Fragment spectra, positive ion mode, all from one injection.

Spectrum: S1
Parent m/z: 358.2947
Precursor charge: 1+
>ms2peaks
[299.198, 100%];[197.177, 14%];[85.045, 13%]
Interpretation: Ion formula C20H40NO4+; adduct and structure open. This scan alone may not settle the call. Much of the strong signal is not assigned to this ion. tR 4.8 min.

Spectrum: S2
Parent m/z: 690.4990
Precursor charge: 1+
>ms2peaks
[133.086, 100%] = C6H13O3+;[177.112, 29%] = C8H17O4+;[117.091, 16%] = C6H13O2+;[215.201, 7%] = C13H27O2+;[131.070, 5%] = C6H11O3+;[171.174, 5%] = C11H23O+;[127.148, 4%];[221.138, 4%];[175.096, 3%];[259.227, 2%]
Interpretation: [M+NH4]+ of C33H68O13; best candidate, uncertain: CCCCCCCCCOCCOCCOCCOCCOCCOCCOCCOCCOCCOCCOCCOCCO. (p = 0.68). tR 4.9 min.
Possible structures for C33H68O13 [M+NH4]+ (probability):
  CCCCCCCCCOCCOCCOCCOCCOCCOCCOCCOCCOCCOCCOCCOCCO, p=68%
  none of these, p=32%

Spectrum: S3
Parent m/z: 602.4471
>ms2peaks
[133.086, 100%] = C6H13O3+;[177.112, 36%] = C8H17O4+;[215.201, 15%] = C13H27O2+;[117.091, 12%] = C6H13O2+;[259.227, 8%] = C15H31O3+;[221.138, 7%] = C10H21O5+;[171.174, 6%] = C11H23O+;[127.148, 5%] = C9H19+;[585.420, 5%] = C29H61O11+ (loss of NH3);[131.070, 5%] = C6H11O3+
Interpretation: [M+NH4]+ of C29H60O11; best candidate, uncertain: CCCCCCCCCOCCOCCOCCOCCOCCOCCOCCOCCOCCOCCO. (p = 0.62). tR 5.0 min.
Possible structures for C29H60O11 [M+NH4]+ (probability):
  CCCCCCCCCOCCOCCOCCOCCOCCOCCOCCOCCOCCOCCO, p=62%
  none of these, p=38%

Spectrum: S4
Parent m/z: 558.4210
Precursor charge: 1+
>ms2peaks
[133.086, 100%] = C6H13O3+;[177.112, 33%] = C8H17O4+;[117.091, 11%] = C6H13O2+;[215.201, 10%] = C13H27O2+;[221.138, 5%] = C10H21O5+;[171.174, 5%] = C11H23O+;[127.148, 5%] = C9H19+;[259.227, 5%] = C15H31O3+;[131.070, 3%];[415.254, 2%]
Interpretation: [M+NH4]+ of C27H56O10; best candidate, uncertain: CCCCCCCCCOCCOCCOCCOCCOCCOCCOCCOCCOCCO. (p = 0.62). tR 5.1 min.
Possible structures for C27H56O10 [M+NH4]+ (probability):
  CCCCCCCCCOCCOCCOCCOCCOCCOCCOCCOCCOCCO, p=62%
  none of these, p=38%

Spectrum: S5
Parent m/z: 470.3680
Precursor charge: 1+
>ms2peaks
[133.086, 100%] = C6H13O3+;[177.112, 32%] = C8H17O4+;[327.201, 12%] = C14H31O8+;[215.201, 12%] = C13H27O2+;[117.091, 8%] = C6H13O2+;[453.342, 8%] = C23H49O8+ (loss of NH3);[171.174, 5%] = C11H23O+;[259.227, 5%];[127.148, 5%] = C9H19+;[283.175, 4%] = C12H27O7+
Interpretation: [M+NH4]+ of C23H48O8; best candidate, uncertain: CCCCCCCCCOCCOCCOCCOCCOCCOCCOCCO. Likely class: Organooxygen compounds. (p = 0.54). tR 5.2 min.
Possible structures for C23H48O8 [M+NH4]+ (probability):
  CCCCCCCCCOCCOCCOCCOCCOCCOCCOCCO, p=54%
  none of these, p=46%

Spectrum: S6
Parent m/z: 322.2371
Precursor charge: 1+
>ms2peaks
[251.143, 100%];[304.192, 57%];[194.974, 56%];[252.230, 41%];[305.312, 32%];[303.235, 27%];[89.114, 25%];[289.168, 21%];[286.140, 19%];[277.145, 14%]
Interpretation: Ion formula probably C19H32NO3+. Much of the strong signal is not assigned to this ion. tR 5.3 min.

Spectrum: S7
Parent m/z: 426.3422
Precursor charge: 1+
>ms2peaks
[133.086, 100%] = C6H13O3+;[177.112, 31%] = C8H17O4+;[283.175, 23%] = C12H27O7+;[409.316, 14%] = C21H45O7+ (loss of NH3);[215.201, 13%] = C13H27O2+;[195.123, 7%] = C8H19O5+;[239.149, 6%] = C10H23O6+;[171.174, 6%] = C11H23O+;[117.091, 5%] = C6H13O2+;[259.226, 4%]
Interpretation: [M+NH4]+ of C21H44O7; best candidate, uncertain: CCCCCCCCCOCCOCCOCCOCCOCCOCCO. (p = 0.53). tR 5.4 min.
Possible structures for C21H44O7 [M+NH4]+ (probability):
  CCCCCCCCCOCCOCCOCCOCCOCCOCCO, p=53%
  CC(C)CCCCCCOCCOCCOCCOCCOCCOCCO (in silico), p=3%
  none of these, p=44%

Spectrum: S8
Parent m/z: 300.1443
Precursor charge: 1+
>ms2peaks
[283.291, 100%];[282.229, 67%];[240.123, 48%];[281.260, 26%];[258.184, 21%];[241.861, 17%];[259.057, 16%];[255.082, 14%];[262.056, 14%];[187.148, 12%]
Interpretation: Losses from the precursor: C2H4O2 to 240.123. tR 5.4 min.

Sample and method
Species: Homo sapiens
Material: plasma
Method: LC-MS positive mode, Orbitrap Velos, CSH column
Extract: modified Folch chloroform/methanol
Study: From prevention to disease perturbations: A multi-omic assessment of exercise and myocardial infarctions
